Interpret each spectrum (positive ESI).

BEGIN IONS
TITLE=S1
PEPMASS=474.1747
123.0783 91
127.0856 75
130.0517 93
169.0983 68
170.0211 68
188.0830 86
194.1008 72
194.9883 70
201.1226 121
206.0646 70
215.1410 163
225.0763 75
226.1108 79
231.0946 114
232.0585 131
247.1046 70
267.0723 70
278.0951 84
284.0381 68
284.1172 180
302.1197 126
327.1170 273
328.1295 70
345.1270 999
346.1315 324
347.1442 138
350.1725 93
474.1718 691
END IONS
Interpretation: [M+H]+ of C20H23N7O7; best candidate, uncertain: Folinic acid, Nc1nc(=O)c2c([nH]1)NCC(CNc1ccc(C(=O)NC(CCC(=O)O)C(=O)O)cc1)N2C=O. (p = 0.58). RT 1.7 min.
Structure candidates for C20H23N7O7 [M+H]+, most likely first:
Folinic acid, Nc1nc(=O)c2c([nH]1)NCC(CNc1ccc(C(=O)NC(CCC(=O)O)C(=O)O)cc1)N2C=O, p=58%
not listed, p=42%
Assigned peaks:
m/z 474.1718 precursor
m/z 350.1725 C18H20N7O+
m/z 345.1270 C15H17N6O4+
m/z 328.1295 C18H14N7+
m/z 225.0763 C12H9N4O+
m/z 215.1410 C15H19O+
m/z 201.1226 C9H17N2O3+
m/z 127.0856 C6H11N2O+

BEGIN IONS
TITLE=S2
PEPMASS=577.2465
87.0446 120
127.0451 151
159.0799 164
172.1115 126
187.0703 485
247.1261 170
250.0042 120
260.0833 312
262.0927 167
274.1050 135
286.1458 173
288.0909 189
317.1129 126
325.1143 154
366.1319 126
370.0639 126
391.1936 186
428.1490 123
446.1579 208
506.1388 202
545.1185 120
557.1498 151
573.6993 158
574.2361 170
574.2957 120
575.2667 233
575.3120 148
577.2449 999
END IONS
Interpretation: Low-mass fragments fit 172.1115 C12H14N+, 87.0446 C4H7O2+. Formula: undetermined. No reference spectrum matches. RT 1.9 min.

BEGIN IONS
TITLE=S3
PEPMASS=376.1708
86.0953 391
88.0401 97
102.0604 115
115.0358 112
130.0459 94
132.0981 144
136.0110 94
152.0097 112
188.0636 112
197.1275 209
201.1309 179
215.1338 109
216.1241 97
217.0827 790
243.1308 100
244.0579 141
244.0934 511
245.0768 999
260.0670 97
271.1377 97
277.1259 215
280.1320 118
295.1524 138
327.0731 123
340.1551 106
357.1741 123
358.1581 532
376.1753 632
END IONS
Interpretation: Losses from the precursor: H2O to 358.1581. Low-mass fragments fit 86.0953 C5H12N+. Often a marker: 86.0953 (leucine or isoleucine immonium); isomers are possible. Formula: undetermined. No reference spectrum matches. RT 1.5 min.

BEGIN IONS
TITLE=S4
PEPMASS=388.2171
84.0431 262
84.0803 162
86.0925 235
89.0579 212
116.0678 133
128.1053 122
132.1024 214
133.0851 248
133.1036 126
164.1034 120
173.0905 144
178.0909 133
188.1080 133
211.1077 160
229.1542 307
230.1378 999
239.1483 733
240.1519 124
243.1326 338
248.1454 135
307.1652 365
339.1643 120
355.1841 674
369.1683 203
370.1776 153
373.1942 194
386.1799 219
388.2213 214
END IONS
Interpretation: Low-mass fragments fit 89.0579 C4H9O2+, 84.0803 C5H10N+. Often a marker: 89.0579 (polyethylene glycol unit), 84.0803 (lysine or pipecolate immonium); isomers are possible. Formula: undetermined. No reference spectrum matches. RT 2.0 min.

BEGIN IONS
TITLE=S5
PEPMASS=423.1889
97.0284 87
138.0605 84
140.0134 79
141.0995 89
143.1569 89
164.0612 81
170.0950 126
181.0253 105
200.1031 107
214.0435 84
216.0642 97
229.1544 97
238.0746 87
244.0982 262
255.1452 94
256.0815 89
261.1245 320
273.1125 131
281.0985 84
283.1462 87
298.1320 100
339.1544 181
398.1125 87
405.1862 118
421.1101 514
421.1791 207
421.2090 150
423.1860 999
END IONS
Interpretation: Low-mass fragments fit 170.0950 C12H12N+, 97.0284 C5H5O2+. Formula: undetermined. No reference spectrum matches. RT 1.8 min.

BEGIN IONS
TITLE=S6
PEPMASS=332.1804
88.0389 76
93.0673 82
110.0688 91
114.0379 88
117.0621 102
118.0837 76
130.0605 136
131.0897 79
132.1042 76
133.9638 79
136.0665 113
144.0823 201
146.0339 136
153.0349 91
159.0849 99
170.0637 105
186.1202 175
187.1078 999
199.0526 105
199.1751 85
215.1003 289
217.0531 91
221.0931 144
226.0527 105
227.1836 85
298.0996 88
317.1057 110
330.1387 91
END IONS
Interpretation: Ion formula probably C14H26N3O6+. (p = 0.59). RT 1.7 min.
Assigned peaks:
m/z 215.1003 C9H15N2O4+
m/z 187.1078 C8H15N2O3+
m/z 170.0637 C4H12NO6+
m/z 146.0339 C7H4N3O+
m/z 130.0605 C4H8N3O2+
m/z 88.0389 C3H6NO2+

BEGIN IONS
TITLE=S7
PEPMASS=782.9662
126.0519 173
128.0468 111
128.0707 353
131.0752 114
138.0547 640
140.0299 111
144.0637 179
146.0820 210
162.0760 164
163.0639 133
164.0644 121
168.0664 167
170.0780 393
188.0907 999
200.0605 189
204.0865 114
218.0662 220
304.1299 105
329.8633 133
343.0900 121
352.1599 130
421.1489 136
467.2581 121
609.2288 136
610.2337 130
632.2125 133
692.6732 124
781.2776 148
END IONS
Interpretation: Low-mass fragments fit 138.0547 C7H8NO2+, 128.0707 C6H10NO2+. Formula: undetermined. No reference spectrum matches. RT 1.9 min.

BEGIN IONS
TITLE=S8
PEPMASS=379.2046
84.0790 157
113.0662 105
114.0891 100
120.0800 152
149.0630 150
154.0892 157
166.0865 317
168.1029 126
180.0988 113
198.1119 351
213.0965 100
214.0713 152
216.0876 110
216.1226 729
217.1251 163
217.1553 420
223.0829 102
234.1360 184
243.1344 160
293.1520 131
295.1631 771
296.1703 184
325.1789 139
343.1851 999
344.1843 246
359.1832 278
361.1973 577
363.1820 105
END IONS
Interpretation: Low-mass fragments fit 120.0800 C8H10N+, 84.0790 C5H10N+. Often a marker: 120.0800 (phenylalanine immonium), 84.0790 (lysine or pipecolate immonium); isomers are possible. Formula: undetermined. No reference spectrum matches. RT 0.7 min.

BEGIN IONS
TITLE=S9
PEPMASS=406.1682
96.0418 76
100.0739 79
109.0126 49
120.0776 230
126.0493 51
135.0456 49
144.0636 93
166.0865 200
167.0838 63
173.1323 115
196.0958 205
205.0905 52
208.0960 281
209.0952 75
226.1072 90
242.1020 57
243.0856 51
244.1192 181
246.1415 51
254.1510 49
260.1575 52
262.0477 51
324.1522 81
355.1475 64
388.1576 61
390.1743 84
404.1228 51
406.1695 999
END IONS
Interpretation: Losses from the precursor: H2O to 388.1576. Low-mass fragments fit 173.1323 C13H17+. Formula: undetermined. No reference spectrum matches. RT 0.7 min.

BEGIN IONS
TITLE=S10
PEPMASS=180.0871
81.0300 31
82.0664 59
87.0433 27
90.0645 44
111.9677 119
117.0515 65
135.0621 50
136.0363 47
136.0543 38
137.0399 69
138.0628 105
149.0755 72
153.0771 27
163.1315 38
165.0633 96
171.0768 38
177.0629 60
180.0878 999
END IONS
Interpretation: Low-mass fragments fit 87.0433 C4H7O2+. Formula: undetermined. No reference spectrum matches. RT 1.0 min.

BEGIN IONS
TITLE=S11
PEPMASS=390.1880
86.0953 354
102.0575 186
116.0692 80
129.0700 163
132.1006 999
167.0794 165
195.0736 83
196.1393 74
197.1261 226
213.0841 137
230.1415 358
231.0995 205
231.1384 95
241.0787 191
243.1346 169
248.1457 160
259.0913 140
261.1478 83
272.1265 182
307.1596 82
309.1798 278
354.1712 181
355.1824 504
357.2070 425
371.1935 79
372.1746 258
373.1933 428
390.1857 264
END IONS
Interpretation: Ion formula probably C16H28N3O8+. This scan alone may not settle the call. (p = 0.61). RT 1.8 min.
Structure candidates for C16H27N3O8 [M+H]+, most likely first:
Glu-Glu-Ile, CCC(C)C(NC(=O)C(CCC(=O)O)NC(=O)C(N)CCC(=O)O)C(=O)O, p=11%
Glu-Glu-Leu, CC(C)CC(NC(=O)C(CCC(=O)O)NC(=O)C(N)CCC(=O)O)C(=O)O, p=9%
not listed, p=80%
Assigned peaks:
m/z 390.1857 precursor
m/z 372.1746 C16H26N3O7+ (H2O lost)
m/z 259.0913 C10H15N2O6+
m/z 248.1457 C11H22NO5+
m/z 243.1346 C14H17N3O+•
m/z 241.0787 C10H13N2O5+
m/z 231.0995 C14H15O3+
m/z 230.1415 C14H18N2O+•
m/z 213.0841 C9H13N2O4+
m/z 197.1261 C10H17N2O2+
m/z 195.0736 C9H11N2O3+
m/z 167.0794 C8H11N2O2+
m/z 132.1006 C6H14NO2+
m/z 129.0700 C10H9+
m/z 116.0692 C5H10NO2+
m/z 86.0953 C5H12N+

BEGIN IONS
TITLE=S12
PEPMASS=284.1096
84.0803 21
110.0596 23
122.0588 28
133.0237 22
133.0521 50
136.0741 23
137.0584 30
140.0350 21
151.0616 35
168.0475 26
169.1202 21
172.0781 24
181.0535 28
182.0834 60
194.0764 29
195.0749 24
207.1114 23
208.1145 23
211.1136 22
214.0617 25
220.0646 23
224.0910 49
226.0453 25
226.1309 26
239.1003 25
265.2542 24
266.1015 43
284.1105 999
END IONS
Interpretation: The ion is C11H19NNaO6+. Another ion of the same compound would help confirm this. RT 0.6 min.

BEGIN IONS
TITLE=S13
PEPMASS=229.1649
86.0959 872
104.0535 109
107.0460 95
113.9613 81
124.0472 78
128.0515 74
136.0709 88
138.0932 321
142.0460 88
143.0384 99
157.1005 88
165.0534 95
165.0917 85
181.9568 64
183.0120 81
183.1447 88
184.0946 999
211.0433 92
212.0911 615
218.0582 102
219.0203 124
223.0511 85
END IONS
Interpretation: Low-mass fragments fit 86.0959 C5H12N+. Often a marker: 86.0959 (leucine or isoleucine immonium); isomers are possible. Formula: undetermined. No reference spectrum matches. RT 1.2 min.

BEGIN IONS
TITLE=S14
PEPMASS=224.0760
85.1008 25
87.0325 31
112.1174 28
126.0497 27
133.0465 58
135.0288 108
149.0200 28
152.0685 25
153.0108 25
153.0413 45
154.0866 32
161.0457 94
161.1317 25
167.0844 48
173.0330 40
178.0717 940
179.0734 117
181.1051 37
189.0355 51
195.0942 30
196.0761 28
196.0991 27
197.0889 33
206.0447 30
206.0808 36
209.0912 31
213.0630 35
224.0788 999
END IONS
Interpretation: Formula: undetermined. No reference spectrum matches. RT 0.6 min.

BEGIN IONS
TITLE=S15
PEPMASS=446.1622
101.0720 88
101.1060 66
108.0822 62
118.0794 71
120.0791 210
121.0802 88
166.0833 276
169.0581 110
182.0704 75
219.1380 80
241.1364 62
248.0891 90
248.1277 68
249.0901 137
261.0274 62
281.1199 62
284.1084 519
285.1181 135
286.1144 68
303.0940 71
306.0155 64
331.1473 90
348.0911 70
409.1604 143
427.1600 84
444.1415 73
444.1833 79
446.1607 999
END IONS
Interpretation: Losses from the precursor: C6H10O5 to 284.1084. Low-mass fragments fit 101.1060 C5H13N2+. Formula: undetermined. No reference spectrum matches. RT 0.7 min.

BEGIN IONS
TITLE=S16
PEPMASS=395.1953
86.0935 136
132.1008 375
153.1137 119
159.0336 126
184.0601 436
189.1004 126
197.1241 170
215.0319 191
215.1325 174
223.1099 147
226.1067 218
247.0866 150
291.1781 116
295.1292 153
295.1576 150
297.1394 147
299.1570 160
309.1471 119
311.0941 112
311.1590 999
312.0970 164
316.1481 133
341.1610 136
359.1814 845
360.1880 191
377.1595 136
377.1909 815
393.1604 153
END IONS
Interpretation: Ion formula probably C23H27N2O4+. Much of the strong signal is not assigned to this ion. RT 1.1 min.

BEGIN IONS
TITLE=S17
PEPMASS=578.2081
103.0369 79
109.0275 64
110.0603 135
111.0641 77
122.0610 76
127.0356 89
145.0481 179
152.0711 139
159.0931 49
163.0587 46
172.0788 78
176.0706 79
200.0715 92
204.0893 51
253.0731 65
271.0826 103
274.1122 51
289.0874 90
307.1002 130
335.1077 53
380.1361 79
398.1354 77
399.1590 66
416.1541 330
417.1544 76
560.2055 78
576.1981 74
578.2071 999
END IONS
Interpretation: Losses from the precursor: C6H10O5 to 416.1541. Low-mass fragments fit 110.0603 C6H8NO+. Formula: undetermined. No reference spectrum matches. RT 2.0 min.

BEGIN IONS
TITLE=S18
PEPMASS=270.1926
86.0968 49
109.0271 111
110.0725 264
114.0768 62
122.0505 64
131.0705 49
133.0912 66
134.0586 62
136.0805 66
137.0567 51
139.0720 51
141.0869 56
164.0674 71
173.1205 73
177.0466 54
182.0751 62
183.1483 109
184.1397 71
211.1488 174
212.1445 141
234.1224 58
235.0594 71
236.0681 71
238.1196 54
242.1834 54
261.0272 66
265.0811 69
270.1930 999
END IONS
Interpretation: Low-mass fragments fit 86.0968 C5H12N+. Often a marker: 86.0968 (leucine or isoleucine immonium); isomers are possible. Formula: undetermined. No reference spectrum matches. RT 1.6 min.

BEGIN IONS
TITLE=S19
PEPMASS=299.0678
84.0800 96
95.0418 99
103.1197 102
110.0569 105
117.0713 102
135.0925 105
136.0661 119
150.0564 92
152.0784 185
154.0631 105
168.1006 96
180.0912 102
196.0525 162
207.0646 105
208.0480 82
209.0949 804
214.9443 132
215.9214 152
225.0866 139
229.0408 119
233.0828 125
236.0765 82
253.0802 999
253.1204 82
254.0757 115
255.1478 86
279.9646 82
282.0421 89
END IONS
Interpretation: Low-mass fragments fit 84.0800 C5H10N+. Formula: undetermined. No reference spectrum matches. RT 1.1 min.

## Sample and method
Organism or sample type: Homo sapiens
Mass spectrometer: maXis impact HD
Preparation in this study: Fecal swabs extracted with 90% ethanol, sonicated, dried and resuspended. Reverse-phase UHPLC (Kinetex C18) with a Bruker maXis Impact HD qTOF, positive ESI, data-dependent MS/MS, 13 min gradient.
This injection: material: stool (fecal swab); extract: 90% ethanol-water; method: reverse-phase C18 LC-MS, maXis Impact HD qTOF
Project: American Gut Phase 1 - Metabolomics
